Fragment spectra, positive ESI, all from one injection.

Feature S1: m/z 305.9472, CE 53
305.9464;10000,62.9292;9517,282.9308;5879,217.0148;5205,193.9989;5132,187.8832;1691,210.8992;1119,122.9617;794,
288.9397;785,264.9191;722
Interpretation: Likely inorganic or metal-containing ion. Estimated probability 0.80. RT = 9.5 min

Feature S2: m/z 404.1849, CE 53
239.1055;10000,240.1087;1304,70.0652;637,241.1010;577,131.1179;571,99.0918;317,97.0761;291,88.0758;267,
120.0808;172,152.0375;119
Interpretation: Small ions: 131.1179 C6H15N2O+, 70.0652 C4H8N+. RT = 9.5 min

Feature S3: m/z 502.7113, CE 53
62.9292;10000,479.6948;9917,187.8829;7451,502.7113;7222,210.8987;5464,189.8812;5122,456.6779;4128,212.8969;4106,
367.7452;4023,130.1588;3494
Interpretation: Likely inorganic or metal-containing ion. Estimated probability 0.80. RT = 9.4 min

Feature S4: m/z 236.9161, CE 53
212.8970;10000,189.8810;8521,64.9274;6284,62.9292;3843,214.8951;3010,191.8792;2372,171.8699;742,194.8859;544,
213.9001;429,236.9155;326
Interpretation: Likely inorganic or metal-containing ion. Estimated probability 0.80. RT = 9.5 min

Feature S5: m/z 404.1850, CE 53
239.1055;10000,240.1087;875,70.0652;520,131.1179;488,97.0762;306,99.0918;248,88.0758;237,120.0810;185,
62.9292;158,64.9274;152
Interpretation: Formula candidates: C17H30N3O6S+ (score 0.78, explains 81%). If right, neutral C17H29N3O6S, [M+H]+. Under C17H30N3O6S+: fragment formulas: 131.1179 C6H15N2O+, 70.0652 C4H8N+. RT = 9.4 min

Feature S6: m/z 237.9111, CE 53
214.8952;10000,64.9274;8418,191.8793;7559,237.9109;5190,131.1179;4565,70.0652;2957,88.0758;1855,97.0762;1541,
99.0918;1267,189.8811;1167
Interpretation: Likely inorganic or metal-containing ion. Estimated probability 0.80. RT = 9.5 min

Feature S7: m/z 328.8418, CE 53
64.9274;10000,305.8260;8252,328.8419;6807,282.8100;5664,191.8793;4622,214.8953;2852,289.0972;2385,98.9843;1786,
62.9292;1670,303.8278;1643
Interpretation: Likely inorganic or metal-containing ion. Estimated probability 0.80. RT = 9.5 min

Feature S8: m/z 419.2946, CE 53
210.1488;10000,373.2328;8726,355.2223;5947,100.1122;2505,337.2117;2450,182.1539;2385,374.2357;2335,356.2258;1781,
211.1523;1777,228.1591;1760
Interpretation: Possibly a dimer of the ion at 210.1488. Small ions: 100.1122 C6H14N+. RT = 9.4 min

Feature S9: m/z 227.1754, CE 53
100.1122;10000 = C6H14N+ (C6H9NO2 lost),227.1753;5601 = precursor,209.1649;2078 = C12H21N2O+ (H2O lost),114.0663;1548,101.1155;573,112.0508;572,55.0545;565 = C4H7+ (C8H16N2O2 lost),83.0856;526 = C6H11+ (C6H12N2O2 lost),
210.1680;293,110.0714;284
Interpretation: C12H23N2O2+; most likely C12H22N2O2 as [M+H]+. No structure assigned. Estimated probability 0.81. RT = 9.5 min.
Ranked candidates for C12H22N2O2 [M+H]+: 1,8-diazacyclotetradecane-2,7-dione, O=C1CCCCC(=O)NCCCCCCN1: 0.37 | not listed: 0.63

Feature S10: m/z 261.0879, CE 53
261.0877;10000 = precursor,85.0285;4375 = C4H5O2+ (C4H13N2NaO2S lost),106.0864;505 = C4H12NO2+ (C4H6NNaO2S lost),157.1335;449 = C8H17N2O+ (piece *CCN1CCN(CCO)CC1),103.0391;430 = C4H7O3+ (C4H11N2NaOS lost),60.0810;374 = C3H10N+,203.0916;364,88.0757;274 = C4H10NO+ (C4H8NNaO3S lost),
101.0598;238 = C5H9O2+ (C3H9N2NaO2S lost),145.0494;232 = C6H9O4+ (C2H9N2NaS lost)
Interpretation: Likely 4-(2-Hydroxyethyl)-1-piperazineethanesulfonic acid, O=S(=O)(O)CCN1CCN(CCO)CC1 (C8H18N2O4S, [M+Na]+). Likely class: Diazinanes. Another ion of the same compound would help confirm this. Estimated probability 0.84. RT = 9.5 min

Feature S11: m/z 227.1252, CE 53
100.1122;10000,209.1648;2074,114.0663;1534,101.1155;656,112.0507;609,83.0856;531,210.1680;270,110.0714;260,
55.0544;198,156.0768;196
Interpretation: Formula candidates: C8H15N6O2+ (score 0.53, explains 69%). If right, neutral C8H14N6O2, [M+H]+. Under C8H15N6O2+: fragment formulas: 114.0663 C4H8N3O+, 112.0507 C4H6N3O+. The spectrum may be mixed. RT = 9.5 min

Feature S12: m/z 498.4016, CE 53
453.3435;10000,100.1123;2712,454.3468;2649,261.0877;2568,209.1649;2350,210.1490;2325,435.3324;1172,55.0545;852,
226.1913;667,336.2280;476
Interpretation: Precursor loses C2H7N to 453.3435. Small ions: 100.1123 C6H14N+, 55.0545 C4H7+. RT = 9.4 min

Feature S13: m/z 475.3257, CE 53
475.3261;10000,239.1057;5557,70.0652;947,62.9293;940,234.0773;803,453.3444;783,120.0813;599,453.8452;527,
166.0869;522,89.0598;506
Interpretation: Small ions: 166.0869 C9H12NO2+, 120.0813 C8H10N+, 89.0598 C4H9O2+, 70.0652 C4H8N+. Formula candidates: C24H44N4NaO4+ (score 0.17, explains 56%). RT = 9.5 min

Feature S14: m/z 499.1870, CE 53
453.3436;10000,261.0878;9536,454.3466;3340,100.1122;2998 = C6H14N+,210.1492;2301 = C12H20NO2+,209.1649;2250 = C12H21N2O+,55.0545;1126 = C4H7+,435.3335;1111,
262.0905;919,187.8831;723
Interpretation: Composition C16H36N4NaO8S2+; not identified further. Another ion of the same compound would help confirm this. Estimated probability 0.97. The spectrum may be mixed. RT = 9.5 min

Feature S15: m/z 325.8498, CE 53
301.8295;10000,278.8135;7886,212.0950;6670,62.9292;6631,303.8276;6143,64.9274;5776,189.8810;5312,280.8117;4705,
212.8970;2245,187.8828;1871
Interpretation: Likely inorganic or metal-containing ion. Estimated probability 0.80. The spectrum may be mixed. RT = 9.4 min

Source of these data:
MS platform: Thermo Q Exactive Orbitrap
Method: MS/MS positive mode
Run type: pooled QC
Run details: chromatography: HILIC; SeQuant ZIC-pHILIC (150 x 4.2 mm, 5 um); material: Cultured cells
Data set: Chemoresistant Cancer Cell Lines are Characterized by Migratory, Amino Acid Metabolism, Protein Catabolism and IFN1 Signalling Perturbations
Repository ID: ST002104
